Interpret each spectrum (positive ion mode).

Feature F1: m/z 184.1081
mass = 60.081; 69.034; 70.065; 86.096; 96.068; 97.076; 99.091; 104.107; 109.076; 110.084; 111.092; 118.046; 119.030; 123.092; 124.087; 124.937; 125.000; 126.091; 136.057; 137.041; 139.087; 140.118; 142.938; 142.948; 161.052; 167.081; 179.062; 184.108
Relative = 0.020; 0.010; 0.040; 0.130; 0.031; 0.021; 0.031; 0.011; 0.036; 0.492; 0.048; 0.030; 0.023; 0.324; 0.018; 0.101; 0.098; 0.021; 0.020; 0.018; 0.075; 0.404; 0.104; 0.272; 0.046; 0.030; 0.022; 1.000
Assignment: Ion C8H14N3O2+, likely [M+H]+ of C8H13N3O2; structure open. Class: Carboxylic acids and derivatives. Confidence 0.70. Retention 15 s.
Peak formulas, by exact mass: 60.081 = C3H10N+; 70.065 = C4H8N+; 86.096 = C5H12N+ (loss of C3H2N2O2); 97.076 = C5H9N2+ (loss of C3H5NO2); 99.091 = C5H11N2+ (loss of C3H3NO2); 109.076 = C6H9N2+ (loss of C2H5NO2); 111.092 = C6H11N2+ (loss of C2H3NO2); 123.092 = C7H11N2+ (loss of CH3NO2); 126.091 = C7H12NO+ (loss of CH2N2O); 139.087 = C7H11N2O+ (loss of CH3NO); 140.118 = C7H14N3+ (loss of CO2); 167.081 = C8H11N2O2+ (loss of NH3); 184.108 = C8H14N3O2+ (precursor)
Ranked candidates: 2-amino-3-(2,3-dimethylimidazol-4-yl)propanoic acid, Cc1ncc(CC(N)C(=O)O)n1C as [M+H]+ 0.14; 2-amino-3-(1,3-dimethylimidazol-1-ium-4-yl)propanoic acid, Cn1c[n+](C)cc1CC(N)C(=O)O as [M]+ 0.09; 2-amino-3-(3,5-dimethylimidazol-4-yl)propanoic acid, Cc1ncn(C)c1CC(N)C(=O)O as [M+H]+ 0.04; 2-amino-3-(3-ethylimidazol-4-yl)propanoic acid, CCn1cncc1CC(N)C(=O)O as [M+H]+ 0.03; none of these 0.70

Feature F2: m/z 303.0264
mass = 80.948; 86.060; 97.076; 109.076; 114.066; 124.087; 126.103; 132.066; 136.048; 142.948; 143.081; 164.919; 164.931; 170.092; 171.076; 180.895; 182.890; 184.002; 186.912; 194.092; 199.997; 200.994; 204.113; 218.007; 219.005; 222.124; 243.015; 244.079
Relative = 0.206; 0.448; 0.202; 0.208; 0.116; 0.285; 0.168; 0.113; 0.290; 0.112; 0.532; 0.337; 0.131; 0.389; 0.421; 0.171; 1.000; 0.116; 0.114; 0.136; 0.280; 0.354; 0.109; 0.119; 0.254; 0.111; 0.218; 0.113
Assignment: Fragments with one fitting formula: 109.076 C6H9N2+, 97.076 C5H9N2+, 86.060 C4H8NO+. Retention 15 s.

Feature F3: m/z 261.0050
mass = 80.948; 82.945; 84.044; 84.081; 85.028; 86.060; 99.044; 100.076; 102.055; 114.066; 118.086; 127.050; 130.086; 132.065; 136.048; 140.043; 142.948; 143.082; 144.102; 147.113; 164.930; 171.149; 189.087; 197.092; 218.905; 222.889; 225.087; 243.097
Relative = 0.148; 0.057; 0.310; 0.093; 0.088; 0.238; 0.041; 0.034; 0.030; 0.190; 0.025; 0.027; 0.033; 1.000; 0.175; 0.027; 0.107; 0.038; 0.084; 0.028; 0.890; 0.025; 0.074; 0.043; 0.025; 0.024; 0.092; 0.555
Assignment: Fragments with one fitting formula: 85.028 C4H5O2+. Retention 15 s.

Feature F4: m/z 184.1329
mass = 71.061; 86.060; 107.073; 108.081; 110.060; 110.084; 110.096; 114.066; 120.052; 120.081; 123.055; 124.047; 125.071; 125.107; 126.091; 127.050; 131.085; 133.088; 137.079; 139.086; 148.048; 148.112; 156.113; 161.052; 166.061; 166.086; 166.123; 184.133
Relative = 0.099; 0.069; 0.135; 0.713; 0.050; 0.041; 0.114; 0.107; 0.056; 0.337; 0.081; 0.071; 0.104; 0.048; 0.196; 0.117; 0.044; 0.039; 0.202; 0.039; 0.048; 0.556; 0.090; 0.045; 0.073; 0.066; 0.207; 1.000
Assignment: Ion C10H18NO2+, likely [M+H]+ of C10H17NO2; structure open. Confidence 0.73. Retention 20 s.
Peak formulas, by exact mass: 86.060 = C4H8NO+ (loss of C6H10O); 107.073 = C7H9N+•; 108.081 = C7H10N+ (loss of C3H8O2); 110.060 = C6H8NO+ (loss of C4H10O); 110.096 = C7H12N+ (loss of C3H6O2); 120.081 = C8H10N+ (loss of C2H8O2); 126.091 = C7H12NO+ (loss of C3H6O); 131.085 = C10H11+ (loss of 2 H2O + NH3); 148.112 = C10H14N+ (loss of 2 H2O); 166.123 = C10H16NO+ (loss of H2O); 184.133 = C10H18NO2+ (precursor)
Ranked candidates for C10H17NO2 [M+H]+: 2-[4-[(E)-hydroxyiminomethyl]cyclohex-3-en-1-yl]propan-2-ol, CC(C)(O)C1CC=C(C=NO)CC1 0.07; 6-(3-aminoprop-1-en-2-yl)-3-methylcyclohex-3-ene-1,2-diol, C=C(CN)C1CC=C(C)C(O)C1O 0.03; none of these 0.90

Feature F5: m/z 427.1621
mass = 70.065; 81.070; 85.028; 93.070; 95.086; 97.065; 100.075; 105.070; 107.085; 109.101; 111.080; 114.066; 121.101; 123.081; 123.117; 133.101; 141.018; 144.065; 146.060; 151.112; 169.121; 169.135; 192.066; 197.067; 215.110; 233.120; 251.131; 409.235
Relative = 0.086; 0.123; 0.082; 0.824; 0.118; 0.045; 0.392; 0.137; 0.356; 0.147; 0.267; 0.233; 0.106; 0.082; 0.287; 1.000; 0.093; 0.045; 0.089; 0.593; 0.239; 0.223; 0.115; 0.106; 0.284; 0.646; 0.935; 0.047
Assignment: Mass differences fit C6H8O6 to 251.131. Fragments with one fitting formula: 151.112 C10H15O+, 141.018 C6H5O4+, 133.101 C10H13+, 123.117 C9H15+, 123.081 C8H11O+, 121.101 C9H13+, 114.066 C4H8N3O+, 111.080 C7H11O+, 109.101 C8H13+, 107.085 C8H11+, 105.070 C8H9+, 100.075 C5H10NO+, 95.086 C7H11+, 93.070 C7H9+, 85.028 C4H5O2+, 81.070 C6H9+, 70.065 C4H8N+. Retention 44 s.

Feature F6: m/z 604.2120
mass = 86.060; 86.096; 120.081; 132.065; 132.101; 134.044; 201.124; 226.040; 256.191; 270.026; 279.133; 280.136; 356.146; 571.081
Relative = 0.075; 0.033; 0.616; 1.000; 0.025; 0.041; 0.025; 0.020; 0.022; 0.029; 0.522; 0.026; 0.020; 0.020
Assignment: Fragments with one fitting formula: 132.065 C5H10NO3+, 120.081 C8H10N+, 86.060 C4H8NO+. Often a marker: 120.081 (phenylalanine immonium); isomers are possible. Retention 46 s.

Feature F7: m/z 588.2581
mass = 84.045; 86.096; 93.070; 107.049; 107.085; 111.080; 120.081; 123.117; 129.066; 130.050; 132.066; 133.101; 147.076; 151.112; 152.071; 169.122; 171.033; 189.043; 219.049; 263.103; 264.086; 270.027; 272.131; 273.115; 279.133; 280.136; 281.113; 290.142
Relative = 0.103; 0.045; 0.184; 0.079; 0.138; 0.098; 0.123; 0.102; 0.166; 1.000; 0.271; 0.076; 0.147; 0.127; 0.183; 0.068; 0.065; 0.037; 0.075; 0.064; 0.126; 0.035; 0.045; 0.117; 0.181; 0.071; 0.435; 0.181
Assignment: Fragments with one fitting formula: 169.122 C10H17O2+, 152.071 C8H10NO2+, 151.112 C10H15O+, 147.076 C5H11N2O3+, 133.101 C10H13+, 132.066 C5H10NO3+, 130.050 C5H8NO3+, 129.066 C5H9N2O2+, 123.117 C9H15+, 120.081 C8H10N+, 111.080 C7H11O+, 107.085 C8H11+, 107.049 C7H7O+, 93.070 C7H9+, 84.045 C4H6NO+. Retention 47 s.

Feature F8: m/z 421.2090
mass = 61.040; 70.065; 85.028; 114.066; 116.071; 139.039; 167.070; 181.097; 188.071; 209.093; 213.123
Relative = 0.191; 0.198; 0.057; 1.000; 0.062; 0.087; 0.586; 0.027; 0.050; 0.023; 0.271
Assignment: Fragments with one fitting formula: 139.039 C7H7O3+, 116.071 C5H10NO2+, 114.066 C4H8N3O+, 85.028 C4H5O2+, 70.065 C4H8N+. Often a marker: 70.065 (proline immonium); isomers are possible. Retention 47 s.

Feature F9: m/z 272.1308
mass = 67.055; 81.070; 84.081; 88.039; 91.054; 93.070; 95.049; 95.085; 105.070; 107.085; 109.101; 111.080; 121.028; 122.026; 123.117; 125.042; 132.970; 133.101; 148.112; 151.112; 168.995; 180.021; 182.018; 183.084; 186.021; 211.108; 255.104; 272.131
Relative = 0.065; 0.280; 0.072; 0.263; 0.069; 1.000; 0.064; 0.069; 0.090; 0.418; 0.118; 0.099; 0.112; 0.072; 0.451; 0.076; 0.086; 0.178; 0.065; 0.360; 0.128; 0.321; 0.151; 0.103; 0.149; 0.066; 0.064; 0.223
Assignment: Ion formula probably C13H22NO3S+. Confidence 0.83. Retention 47 s.
Peak formulas, by exact mass: 67.055 = C5H7+; 81.070 = C6H9+; 84.081 = C5H10N+; 88.039 = C3H6NO2+; 91.054 = C7H7+; 93.070 = C7H9+; 95.049 = C6H7O+; 95.085 = C7H11+; 105.070 = C8H9+; 107.085 = C8H11+; 109.101 = C8H13+; 111.080 = C7H11O+; 121.028 = C7H5O2+; 122.026 = C3H8NO2S+; 123.117 = C9H15+; 125.042 = C7H9S+; 133.101 = C10H13+; 148.112 = C10H14N+; 151.112 = C10H15O+; 183.084 = C10H15OS+ (loss of C3H7NO2); 186.021 = C7H8NO3S+ (loss of C6H14); 255.104 = C13H19O3S+ (loss of NH3); 272.131 = C13H22NO3S+ (precursor)
Ranked candidates for C13H21NO3S [M+H]+: C=CCNS(=O)(=O)CC12CCC(CC1=O)C2(C)C 0.38; CC1(C)C2CCC1(CS(=O)(=O)NC1CC1)C(=O)C2 0.06; C=C(C)C1CC(=O)C(C)C(SCC(N)C(=O)O)C1 0.05; none of these 0.51

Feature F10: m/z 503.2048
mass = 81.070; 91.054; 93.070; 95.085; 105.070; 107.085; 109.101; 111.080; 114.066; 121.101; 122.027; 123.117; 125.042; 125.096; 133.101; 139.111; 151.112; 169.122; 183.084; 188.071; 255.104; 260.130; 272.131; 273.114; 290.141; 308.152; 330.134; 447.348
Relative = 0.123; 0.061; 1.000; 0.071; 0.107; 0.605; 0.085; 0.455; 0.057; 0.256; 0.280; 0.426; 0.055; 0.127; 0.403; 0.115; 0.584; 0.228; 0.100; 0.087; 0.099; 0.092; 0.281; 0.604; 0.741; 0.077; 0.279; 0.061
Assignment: Formula candidates: C22H35N2O9S+ (score 0.11, explains 100%). Fragments with one fitting formula: 169.122 C10H17O2+, 151.112 C10H15O+, 139.111 C9H15O+, 133.101 C10H13+, 125.096 C8H13O+, 123.117 C9H15+, 121.101 C9H13+, 114.066 C4H8N3O+, 111.080 C7H11O+, 109.101 C8H13+, 107.085 C8H11+, 105.070 C8H9+, 95.085 C7H11+, 93.070 C7H9+, 91.054 C7H7+, 81.070 C6H9+. Retention 47 s.

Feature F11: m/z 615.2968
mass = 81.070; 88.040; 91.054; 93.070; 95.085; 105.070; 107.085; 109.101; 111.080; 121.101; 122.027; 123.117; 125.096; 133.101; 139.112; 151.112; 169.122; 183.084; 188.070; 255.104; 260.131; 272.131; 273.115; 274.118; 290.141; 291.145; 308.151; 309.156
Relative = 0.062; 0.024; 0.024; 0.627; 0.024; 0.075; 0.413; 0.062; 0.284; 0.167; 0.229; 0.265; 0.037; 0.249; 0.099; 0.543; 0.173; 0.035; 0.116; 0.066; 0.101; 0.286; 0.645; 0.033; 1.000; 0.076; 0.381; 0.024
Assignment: Formula candidates: C25H47N2O15+ (score 0.16, explains 95%). Fragments with one fitting formula: 169.122 C10H17O2+, 151.112 C10H15O+, 139.112 C9H15O+, 133.101 C10H13+, 123.117 C9H15+, 121.101 C9H13+, 111.080 C7H11O+, 109.101 C8H13+, 107.085 C8H11+, 105.070 C8H9+, 93.070 C7H9+, 81.070 C6H9+. Retention 49 s.

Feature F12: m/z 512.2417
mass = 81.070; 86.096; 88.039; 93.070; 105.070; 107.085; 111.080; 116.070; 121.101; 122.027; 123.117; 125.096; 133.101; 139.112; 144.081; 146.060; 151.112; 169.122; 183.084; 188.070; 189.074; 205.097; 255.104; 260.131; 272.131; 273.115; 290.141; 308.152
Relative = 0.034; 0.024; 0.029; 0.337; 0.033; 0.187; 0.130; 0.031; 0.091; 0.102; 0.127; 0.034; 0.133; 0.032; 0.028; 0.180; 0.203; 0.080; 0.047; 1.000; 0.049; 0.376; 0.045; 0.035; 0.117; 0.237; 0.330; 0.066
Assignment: Formula candidates: C24H38N3O7S+ (score 0.41, explains 100%). Fragments with one fitting formula: 169.122 C10H17O2+, 151.112 C10H15O+, 133.101 C10H13+, 123.117 C9H15+, 121.101 C9H13+, 111.080 C7H11O+, 107.085 C8H11+, 93.070 C7H9+. Retention 49 s.

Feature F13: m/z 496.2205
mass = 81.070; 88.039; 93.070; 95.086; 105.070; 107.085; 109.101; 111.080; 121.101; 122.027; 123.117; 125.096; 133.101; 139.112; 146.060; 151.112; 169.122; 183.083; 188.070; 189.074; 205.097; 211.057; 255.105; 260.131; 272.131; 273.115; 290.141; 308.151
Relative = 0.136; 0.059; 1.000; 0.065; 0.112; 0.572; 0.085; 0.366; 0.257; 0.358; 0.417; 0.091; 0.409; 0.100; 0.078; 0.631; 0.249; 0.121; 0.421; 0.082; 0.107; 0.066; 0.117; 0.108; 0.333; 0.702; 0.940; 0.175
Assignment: Formula candidates: C21H38NO10S+ (score 0.48, explains 94%). Fragments with one fitting formula: 169.122 C10H17O2+, 151.112 C10H15O+, 139.112 C9H15O+, 133.101 C10H13+, 125.096 C8H13O+, 123.117 C9H15+, 121.101 C9H13+, 111.080 C7H11O+, 109.101 C8H13+, 107.085 C8H11+, 105.070 C8H9+, 95.086 C7H11+, 93.070 C7H9+, 88.039 C3H6NO2+, 81.070 C6H9+. Retention 51 s.

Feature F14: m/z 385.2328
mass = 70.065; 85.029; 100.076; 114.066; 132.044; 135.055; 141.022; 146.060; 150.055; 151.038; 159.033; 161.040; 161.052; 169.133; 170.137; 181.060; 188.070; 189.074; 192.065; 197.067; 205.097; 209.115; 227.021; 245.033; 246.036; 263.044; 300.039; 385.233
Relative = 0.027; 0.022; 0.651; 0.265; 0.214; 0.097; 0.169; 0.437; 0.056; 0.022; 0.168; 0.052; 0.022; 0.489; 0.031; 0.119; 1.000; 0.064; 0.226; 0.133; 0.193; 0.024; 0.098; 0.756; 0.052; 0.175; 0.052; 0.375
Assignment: Fragments with one fitting formula: 169.133 C9H17N2O+, 114.066 C4H8N3O+, 100.076 C5H10NO+. Retention 53 s.

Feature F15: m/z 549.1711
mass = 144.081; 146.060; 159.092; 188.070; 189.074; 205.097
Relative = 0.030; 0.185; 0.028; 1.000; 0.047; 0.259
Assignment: Formula candidates: C25H29N2O12+ (score 0.47, explains 92%). Retention 53 s.

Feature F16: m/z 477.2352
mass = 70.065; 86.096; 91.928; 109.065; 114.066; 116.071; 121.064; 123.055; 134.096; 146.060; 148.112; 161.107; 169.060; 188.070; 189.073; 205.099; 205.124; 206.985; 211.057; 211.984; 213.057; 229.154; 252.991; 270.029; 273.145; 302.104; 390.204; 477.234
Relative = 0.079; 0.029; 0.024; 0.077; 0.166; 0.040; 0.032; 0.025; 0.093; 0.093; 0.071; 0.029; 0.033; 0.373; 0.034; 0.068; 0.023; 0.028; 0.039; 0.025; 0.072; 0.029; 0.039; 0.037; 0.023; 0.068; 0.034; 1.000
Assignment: Fragments with one fitting formula: 169.060 C7H9N2O3+, 148.112 C10H14N+, 134.096 C9H12N+, 123.055 C6H7N2O+, 121.064 C8H9O+, 116.071 C5H10NO2+, 114.066 C4H8N3O+, 109.065 C7H9O+, 86.096 C5H12N+, 70.065 C4H8N+. Often a marker: 70.065 (proline immonium); isomers are possible. Retention 55 s.

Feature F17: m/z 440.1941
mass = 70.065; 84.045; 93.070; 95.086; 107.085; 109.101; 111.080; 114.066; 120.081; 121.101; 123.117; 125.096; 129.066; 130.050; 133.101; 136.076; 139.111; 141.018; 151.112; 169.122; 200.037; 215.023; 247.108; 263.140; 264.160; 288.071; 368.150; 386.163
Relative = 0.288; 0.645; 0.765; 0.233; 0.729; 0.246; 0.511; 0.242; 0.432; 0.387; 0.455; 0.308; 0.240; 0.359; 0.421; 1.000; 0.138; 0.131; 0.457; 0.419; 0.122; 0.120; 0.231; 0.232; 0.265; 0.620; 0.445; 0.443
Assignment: Formula candidates: C20H31N3O6P+ (score 0.25, explains 94%); C21H31ClN3O5+ (score 0.10, explains 94%). Mass differences fit 3 H2O to 386.163. Fragments with one fitting formula: 169.122 C10H17O2+, 151.112 C10H15O+, 136.076 C8H10NO+, 133.101 C10H13+, 130.050 C5H8NO3+, 129.066 C5H9N2O2+, 125.096 C8H13O+, 123.117 C9H15+, 121.101 C9H13+, 120.081 C8H10N+, 114.066 C4H8N3O+, 111.080 C7H11O+, 109.101 C8H13+, 107.085 C8H11+, 95.086 C7H11+, 93.070 C7H9+, 84.045 C4H6NO+, 70.065 C4H8N+. Often a marker: 136.076 (tyrosine immonium), 120.081 (phenylalanine immonium), 84.045 (glutamate or glutamine fragment); isomers are possible. Retention 68 s.

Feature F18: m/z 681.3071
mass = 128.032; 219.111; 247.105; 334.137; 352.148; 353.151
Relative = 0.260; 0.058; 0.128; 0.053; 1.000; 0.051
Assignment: Ion formula probably C28H46N6NaO12+. Another ion of the same compound would help confirm this. Confidence 0.79. Retention 69 s.
Peak formulas, by exact mass: 128.032 = C3H7NNaO3+; 219.111 = C10H16N2NaO2+; 247.105 = C11H16N2NaO3+; 334.137 = C14H21N3NaO5+; 352.148 = C14H23N3NaO6+

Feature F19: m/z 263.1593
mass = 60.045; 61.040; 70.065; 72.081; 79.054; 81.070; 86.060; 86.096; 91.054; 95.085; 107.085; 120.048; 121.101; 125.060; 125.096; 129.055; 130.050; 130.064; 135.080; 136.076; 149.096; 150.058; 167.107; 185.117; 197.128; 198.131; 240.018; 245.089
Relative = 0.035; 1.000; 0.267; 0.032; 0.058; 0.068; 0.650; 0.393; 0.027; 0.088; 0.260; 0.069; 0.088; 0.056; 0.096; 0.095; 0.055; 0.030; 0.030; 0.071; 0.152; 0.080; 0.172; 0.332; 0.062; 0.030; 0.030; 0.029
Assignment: Ion formula probably C11H23N2O5+. Confidence 0.50. Retention 72 s.
Peak formulas, by exact mass: 70.065 = C4H8N+; 79.054 = C6H7+; 81.070 = C6H9+; 86.060 = C4H8NO+; 86.096 = C5H12N+; 95.085 = C7H11+; 107.085 = C8H11+; 121.101 = C9H13+; 125.060 = C7H9O2+; 125.096 = C8H13O+; 129.055 = C6H9O3+; 130.050 = C5H8NO3+; 136.076 = C8H10NO+; 149.096 = C10H13O+; 167.107 = C10H15O2+ (loss of CH8N2O3); 185.117 = C10H17O3+ (loss of CH6N2O2); 197.128 = C10H17N2O2+ (loss of CH6O3)

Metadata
Source: Homo sapiens
MS platform: Q Exactive
Preparation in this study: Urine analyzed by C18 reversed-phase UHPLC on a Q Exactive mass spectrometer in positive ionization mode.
Clinical group: healthy
Material: urine
Method: C18 RP-UHPLC positive mode, Q Exactive
Study: SEED Grants - - Urine
